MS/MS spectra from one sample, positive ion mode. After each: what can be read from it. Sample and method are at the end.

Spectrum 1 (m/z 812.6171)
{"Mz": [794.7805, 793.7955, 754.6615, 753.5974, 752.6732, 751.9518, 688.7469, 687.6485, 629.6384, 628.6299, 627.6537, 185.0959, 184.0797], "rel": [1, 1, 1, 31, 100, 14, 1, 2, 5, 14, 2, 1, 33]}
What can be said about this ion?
Ion formula probably C46H87NO8P+. Some main peaks are unassigned, so the spectrum may be mixed. Eluted at 21.9 min.

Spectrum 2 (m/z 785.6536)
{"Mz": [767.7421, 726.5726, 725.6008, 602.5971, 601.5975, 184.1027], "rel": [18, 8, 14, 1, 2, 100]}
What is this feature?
Ion formula probably C45H90N2O6P+. This scan alone may not settle the call. Eluted at 22.0 min.

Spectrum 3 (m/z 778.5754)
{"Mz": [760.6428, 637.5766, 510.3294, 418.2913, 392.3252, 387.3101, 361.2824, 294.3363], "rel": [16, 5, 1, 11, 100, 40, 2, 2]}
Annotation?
Ion formula probably C45H81NO7P+. This scan alone may not settle the call. Eluted at 22.0 min.

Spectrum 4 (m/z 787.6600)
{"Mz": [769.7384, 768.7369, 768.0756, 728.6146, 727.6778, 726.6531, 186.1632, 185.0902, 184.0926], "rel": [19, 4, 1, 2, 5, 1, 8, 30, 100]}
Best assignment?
Ion formula probably C45H90N2O6P+. What was isolated is the M+2 isotope of that ion. Eluted at 22.0 min.

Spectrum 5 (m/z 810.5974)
{"Mz": [810.6011, 752.5317, 751.5261, 628.5381, 627.5334, 606.5560, 605.5524, 506.3623, 504.3469, 469.2712, 467.2549, 267.2687, 265.2536, 184.0739, 146.9823, 125.0003, 109.1014, 95.0855], "rel": [9, 7, 23, 19, 71, 12, 43, 1, 1, 2, 6, 1, 2, 40, 100, 1, 1, 1], "ion": ["C44H86NNaO8P+ (precursor)", "", "C41H77NaO8P+", "", "", "", "C39H73O4+", "", "", "", "C23H41NaO6P+", "", "", "", "C2H5NaO4P+", "", "", ""]}
Annotation?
Ion formula probably C44H86NNaO8P+. This scan alone may not settle the call. Eluted at 22.0 min.

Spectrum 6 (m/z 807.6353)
{"Mz": [807.6373, 749.5695, 748.5636, 625.5746, 624.5702, 602.5891, 584.5781, 146.9822], "rel": [3, 2, 38, 6, 100, 2, 3, 11], "ion": ["C45H89N2NaO6P+ (precursor)", "", "C42H80NNaO6P+", "", "", "", "", "C2H5NaO4P+"]}
Best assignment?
A weak lead: SM 40:2;O2, C45H89N2O6P, [M+Na]+. Eluted at 22.3 min.

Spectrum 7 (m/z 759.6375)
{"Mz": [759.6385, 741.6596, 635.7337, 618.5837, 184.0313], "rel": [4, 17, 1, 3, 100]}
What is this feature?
C43H88N2O6P+; most likely C43H87N2O6P as [M+H]+. No structure assigned. Eluted at 22.3 min.

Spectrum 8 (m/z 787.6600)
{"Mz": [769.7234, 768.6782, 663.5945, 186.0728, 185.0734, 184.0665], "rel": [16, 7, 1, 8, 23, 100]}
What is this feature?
Ion formula probably C45H90N2O6P+. What was isolated is the M+2 isotope of that ion. Eluted at 22.3 min.

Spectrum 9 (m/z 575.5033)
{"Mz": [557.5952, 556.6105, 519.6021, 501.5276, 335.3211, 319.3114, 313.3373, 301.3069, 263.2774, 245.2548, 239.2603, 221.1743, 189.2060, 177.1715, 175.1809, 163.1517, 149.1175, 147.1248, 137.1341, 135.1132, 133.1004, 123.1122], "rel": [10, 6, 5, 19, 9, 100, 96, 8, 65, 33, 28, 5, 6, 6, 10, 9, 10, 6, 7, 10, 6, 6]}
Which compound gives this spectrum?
Ion formula probably C37H67O4+. This scan alone may not settle the call. Some main peaks are unassigned, so the spectrum may be mixed. Eluted at 22.4 min.

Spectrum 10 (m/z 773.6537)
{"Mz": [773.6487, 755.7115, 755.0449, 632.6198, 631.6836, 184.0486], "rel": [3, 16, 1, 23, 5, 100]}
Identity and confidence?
Ion formula probably C44H90N2O6P+. This scan alone may not settle the call. Eluted at 22.4 min.

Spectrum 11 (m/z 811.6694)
{"Mz": [793.7370, 752.6535, 751.6807, 750.6908, 627.6589, 184.0990], "rel": [22, 16, 46, 4, 2, 100], "ion": ["", "", "", "", "", "C12H12N2+•"]}
What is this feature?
Probably SM 42:3;O2, C47H91N2O6P, as [M+H]+. This scan alone may not settle the call. Eluted at 22.5 min.

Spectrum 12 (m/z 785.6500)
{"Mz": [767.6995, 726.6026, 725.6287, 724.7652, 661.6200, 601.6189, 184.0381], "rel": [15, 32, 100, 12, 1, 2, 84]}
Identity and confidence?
Ion formula probably C45H90N2O6P+. Eluted at 22.5 min.

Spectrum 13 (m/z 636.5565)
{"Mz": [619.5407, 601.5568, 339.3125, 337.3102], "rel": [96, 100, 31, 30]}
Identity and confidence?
Ion formula probably C39H74NO5+. Some main peaks are unassigned, so the spectrum may be mixed. Eluted at 22.5 min.

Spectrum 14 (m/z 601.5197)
{"Mz": [601.5202, 545.4943, 527.4838, 265.2533, 263.2377, 247.2427, 245.2270, 175.1487, 163.1487, 161.1329, 149.1329, 137.1329, 135.1172, 133.1015, 123.1171, 121.1015, 111.1170, 109.1013, 107.0856, 97.1012, 95.0855, 93.0699], "rel": [100, 14, 8, 8, 14, 4, 5, 4, 4, 4, 8, 6, 13, 4, 10, 13, 4, 17, 6, 8, 23, 5], "ion": ["C39H69O4+ (precursor)", "C36H65O3+", "C36H63O2+", "C18H33O+", "C18H31O+", "C18H31+", "C18H29+", "C13H19+", "C12H19+", "C12H17+", "C11H17+", "C10H17+", "C10H15+", "C10H13+", "C9H15+", "C9H13+", "C8H15+", "C8H13+", "C8H11+", "C7H13+", "C7H11+", "C7H9+"]}
Annotation?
Ion formula probably C39H69O4+. Eluted at 22.5 min.

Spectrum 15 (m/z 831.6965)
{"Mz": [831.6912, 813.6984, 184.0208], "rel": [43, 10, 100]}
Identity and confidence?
Ion formula probably C47H96N2O7P+. This scan alone may not settle the call. Eluted at 22.5 min.

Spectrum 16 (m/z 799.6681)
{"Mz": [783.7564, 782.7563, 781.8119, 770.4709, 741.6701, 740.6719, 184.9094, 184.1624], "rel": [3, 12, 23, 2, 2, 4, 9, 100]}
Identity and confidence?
Ion formula C46H92N2O6P+; adduct and structure open. This scan alone may not settle the call. Some main peaks are unassigned, so the spectrum may be mixed. Eluted at 22.6 min.

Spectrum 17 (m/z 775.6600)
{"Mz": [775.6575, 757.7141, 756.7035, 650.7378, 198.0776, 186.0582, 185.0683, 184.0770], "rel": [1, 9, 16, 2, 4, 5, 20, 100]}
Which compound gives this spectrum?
Ion formula probably C44H90N2O6P+. What was isolated is the M+2 isotope of that ion. Eluted at 22.7 min.

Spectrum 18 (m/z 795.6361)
{"Mz": [795.6389, 737.5684, 736.5648, 613.5753, 612.5712, 590.5903, 572.5792, 184.0741, 146.9824], "rel": [2, 12, 34, 30, 100, 3, 3, 1, 18], "ion": ["C44H89N2NaO6P+ (precursor)", "", "C41H80NNaO6P+", "", "", "", "", "", "C2H5NaO4P+"]}
Identity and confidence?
C44H89N2NaO6P+; most likely C44H89N2O6P as [M+Na]+. No structure assigned. Likely class: Sphingolipids. Eluted at 22.7 min.

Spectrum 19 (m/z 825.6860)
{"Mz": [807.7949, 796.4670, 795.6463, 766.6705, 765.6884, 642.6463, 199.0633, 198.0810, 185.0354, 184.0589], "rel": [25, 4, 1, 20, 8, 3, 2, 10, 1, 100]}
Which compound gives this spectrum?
Ion formula C48H94N2O6P+; adduct and structure open. This scan alone may not settle the call. Eluted at 22.8 min.

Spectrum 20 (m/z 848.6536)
{"Mz": [831.7414, 830.9354, 830.0456, 821.6089, 818.4224, 796.6584, 795.7191, 790.3596, 789.6011, 788.6074, 665.6514, 664.6133, 562.4288, 526.2785, 492.4757, 311.3431, 283.2997, 184.0042], "rel": [2, 1, 1, 2, 1, 1, 1, 2, 94, 100, 5, 5, 2, 9, 1, 1, 1, 63], "ion": ["", "", "", "", "", "", "", "", "C47H84NO6P+•", "C48H85O6P+•", "", "", "", "", "", "", "", ""]}
Identity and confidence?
[M+H]+ of PC O-42:6, C50H90NO7P. This scan alone may not settle the call. Eluted at 22.8 min.

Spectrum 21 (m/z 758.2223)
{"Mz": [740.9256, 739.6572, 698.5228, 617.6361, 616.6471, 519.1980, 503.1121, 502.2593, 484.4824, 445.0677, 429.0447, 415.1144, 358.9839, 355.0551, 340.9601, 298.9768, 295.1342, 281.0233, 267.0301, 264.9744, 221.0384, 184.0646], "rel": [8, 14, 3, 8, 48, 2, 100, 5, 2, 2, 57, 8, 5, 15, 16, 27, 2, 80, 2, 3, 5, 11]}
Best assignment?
Likely siloxane background ion. This scan alone may not settle the call. Eluted at 22.8 min.

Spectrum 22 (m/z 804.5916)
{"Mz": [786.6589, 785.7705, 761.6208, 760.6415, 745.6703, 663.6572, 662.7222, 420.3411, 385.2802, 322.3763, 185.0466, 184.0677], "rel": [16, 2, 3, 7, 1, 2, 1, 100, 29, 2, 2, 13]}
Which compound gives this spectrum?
Ion formula C47H83NO7P+; adduct and structure open. Likely class: Glycerophospholipids. This scan alone may not settle the call. Eluted at 22.8 min.

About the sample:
Species: Homo sapiens
Acquired on: LTQ Velos ETD
Method: LC-MS/MS lipidomics, positive mode
Material: blood plasma
Dataset: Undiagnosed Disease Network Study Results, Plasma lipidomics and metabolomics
